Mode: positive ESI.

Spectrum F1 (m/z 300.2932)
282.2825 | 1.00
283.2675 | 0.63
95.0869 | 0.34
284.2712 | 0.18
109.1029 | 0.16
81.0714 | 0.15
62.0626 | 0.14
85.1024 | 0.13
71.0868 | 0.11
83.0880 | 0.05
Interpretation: Neutral losses: NH3 to 283.2675, H2O to 282.2825. Tentatively Palmitoylethanolamide, CCCCCCCCCCCCCCCC(=O)NCCO or a related isomer (C18H37NO2, [M+H]+). This scan alone may not settle the call. RT = 7.4 min.
Chance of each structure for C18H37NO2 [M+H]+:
  Palmitoylethanolamide, CCCCCCCCCCCCCCCC(=O)NCCO 0.48
  something else 0.52

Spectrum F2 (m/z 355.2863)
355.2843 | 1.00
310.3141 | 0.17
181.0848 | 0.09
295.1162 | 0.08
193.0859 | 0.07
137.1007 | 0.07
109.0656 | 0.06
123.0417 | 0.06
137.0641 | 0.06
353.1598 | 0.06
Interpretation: Best ion formula, uncertain: C21H39O4+. This scan alone may not settle the call. RT = 7.4 min

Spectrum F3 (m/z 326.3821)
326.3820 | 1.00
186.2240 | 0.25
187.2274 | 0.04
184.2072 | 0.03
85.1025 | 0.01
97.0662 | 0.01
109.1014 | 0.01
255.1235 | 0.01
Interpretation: Tentatively Didecyl-dimethylammonium, CCCCCCCCCC[N+](C)(C)CCCCCCCCCC or a related isomer (C22H48N, [M]+). This scan alone may not settle the call. RT = 7.4 min.
Chance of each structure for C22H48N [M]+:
  Didecyl-dimethylammonium, CCCCCCCCCC[N+](C)(C)CCCCCCCCCC 0.70
  something else 0.30

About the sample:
Organism or sample type: Ceratotherium simum simum
Instrument: maXis
Study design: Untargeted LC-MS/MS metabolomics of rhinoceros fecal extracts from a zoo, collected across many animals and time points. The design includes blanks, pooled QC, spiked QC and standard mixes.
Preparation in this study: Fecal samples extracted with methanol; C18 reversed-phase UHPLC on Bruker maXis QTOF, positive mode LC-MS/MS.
Sample: extract: methanol; material: feces; method: C18 UHPLC, Bruker maXis QTOF, positive mode
Dataset: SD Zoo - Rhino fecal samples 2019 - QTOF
